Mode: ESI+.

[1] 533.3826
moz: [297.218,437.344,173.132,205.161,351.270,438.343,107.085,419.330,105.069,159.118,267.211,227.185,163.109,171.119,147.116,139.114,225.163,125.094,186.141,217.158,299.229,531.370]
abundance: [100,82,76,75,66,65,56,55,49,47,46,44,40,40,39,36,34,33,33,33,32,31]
annotation: ["C21H29O+","C30H45O2+ loss of C2H8O4","C13H17+",null,"C18H39O6+ loss of C14H14",null,"C8H11+","C30H43O+ loss of C2H10O5","C8H9+","C12H15+","C20H27+",null,null,null,"C11H15+",null,"C17H21+","C8H13O+",null,"C15H21O+",null,null]
Ion formula probably C32H53O6+. Confidence 0.63. RT 386 s.

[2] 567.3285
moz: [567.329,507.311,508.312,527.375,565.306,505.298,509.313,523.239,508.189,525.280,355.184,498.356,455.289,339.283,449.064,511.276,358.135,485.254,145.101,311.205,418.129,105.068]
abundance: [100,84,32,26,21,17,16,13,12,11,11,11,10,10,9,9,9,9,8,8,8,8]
annotation: ["C32H48NaO7+ precursor",null,null,null,null,null,null,null,null,"C29H42NaO7+ loss of C3H6","C20H28NaO4+",null,null,"C19H40NaO3+",null,null,null,null,"C11H13+","C14H31O7+",null,null]
Ion formula probably C32H48NaO7+. Confidence 0.63. RT 391 s.

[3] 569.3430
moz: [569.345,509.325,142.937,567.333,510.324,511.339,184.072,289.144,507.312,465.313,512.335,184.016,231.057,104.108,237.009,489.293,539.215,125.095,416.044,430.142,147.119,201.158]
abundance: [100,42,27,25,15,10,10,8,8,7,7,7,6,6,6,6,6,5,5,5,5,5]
Ion formula probably C28H52NNaO7P+. The selected precursor is its M+1 isotope peak. Confidence 0.52. RT 374 s.

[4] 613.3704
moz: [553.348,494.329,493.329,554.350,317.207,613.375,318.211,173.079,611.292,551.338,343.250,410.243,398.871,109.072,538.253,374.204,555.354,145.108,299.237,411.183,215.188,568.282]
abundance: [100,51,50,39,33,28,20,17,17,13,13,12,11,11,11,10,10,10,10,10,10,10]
annotation: ["C32H50NaO6+ loss of C2H4O2",null,null,null,null,"C34H54NaO8+ precursor",null,null,null,null,"C19H35O5+",null,null,null,null,null,null,null,"C21H31O+",null,null,null]
Ion formula probably C34H54NaO8+. Confidence 0.89. RT 394 s.

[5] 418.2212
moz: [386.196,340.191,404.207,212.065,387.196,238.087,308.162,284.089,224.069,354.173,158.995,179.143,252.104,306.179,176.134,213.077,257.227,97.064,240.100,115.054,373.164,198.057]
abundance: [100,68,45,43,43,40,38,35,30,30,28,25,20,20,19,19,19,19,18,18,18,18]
annotation: ["C22H28NO5+ loss of CH4O","C21H26NO3+ loss of C2H6O3","C22H30NO6+ loss of CH2",null,null,null,"C20H22NO2+ loss of C3H10O4",null,"C14H10NO2+ loss of C9H22O4",null,null,"C12H19O+",null,null,null,null,"C19H29+ loss of C4H3NO6","C6H9O+","C15H14NO2+ loss of C8H18O4","C9H7+","C21H25O6+ loss of C2H7N","C12H8NO2+"]
Ion formula probably C23H32NO6+. Confidence 0.60. RT 344 s.

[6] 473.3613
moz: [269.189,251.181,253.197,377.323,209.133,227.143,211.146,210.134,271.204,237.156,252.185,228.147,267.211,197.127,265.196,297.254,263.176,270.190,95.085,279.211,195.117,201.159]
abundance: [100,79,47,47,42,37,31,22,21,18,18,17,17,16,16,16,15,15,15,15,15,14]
annotation: ["C19H25O+","C19H23+","C19H25+","C28H41+ loss of C2H8O4","C16H17+","C16H19O+","C16H19+",null,"C19H27O+",null,null,null,"C20H27+",null,null,"C22H33+ loss of C8H16O4",null,null,"C7H11+",null,"C15H15+",null]
Ion formula probably C30H49O4+. Confidence 0.88. RT 362 s.
Structure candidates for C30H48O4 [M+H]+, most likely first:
  CC(=O)OC1CCC2(C)C3CCC4(C)C(CCC4C(C)C=CC(C)C(C)C)C3=CC(O)C2(O)C1: 0.14
  other: 0.86

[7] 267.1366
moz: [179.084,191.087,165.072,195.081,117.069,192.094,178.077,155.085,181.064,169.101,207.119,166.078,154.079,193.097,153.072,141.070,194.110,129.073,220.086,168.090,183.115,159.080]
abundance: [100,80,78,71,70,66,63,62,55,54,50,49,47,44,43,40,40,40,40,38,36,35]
annotation: ["C14H11+ loss of C4H8O2","C15H11+ loss of C3H8O2",null,"C14H11O+ loss of C4H8O","C9H9+ loss of C9H10O2",null,null,"C12H11+ loss of C6H8O2","C13H9O+ loss of C5H10O","C13H13+ loss of C5H6O2",null,null,null,null,null,"C11H9+ loss of C7H10O2",null,null,null,null,"C14H15+ loss of C4H4O2","C11H11O+ loss of C7H8O"]
Ion formula probably C18H19O2+. Confidence 0.54. RT 305 s.

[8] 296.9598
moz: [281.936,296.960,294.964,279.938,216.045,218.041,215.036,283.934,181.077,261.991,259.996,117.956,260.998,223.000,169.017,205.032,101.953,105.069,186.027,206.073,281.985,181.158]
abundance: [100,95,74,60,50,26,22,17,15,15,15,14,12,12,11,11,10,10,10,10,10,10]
Reads as inorganic or metal-containing ion. This scan alone may not settle the call. Confidence 0.78. RT 244 s.

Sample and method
Source given for the study: Scleractinia
Acquired on: maXis
Preparation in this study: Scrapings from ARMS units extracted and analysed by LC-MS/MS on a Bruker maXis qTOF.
Material: ARMS unit scrapings
Setting: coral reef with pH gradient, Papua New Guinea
Method: maXis qTOF LC-MS
Project: Papua New Guinea pH gradient ARMS
Accession: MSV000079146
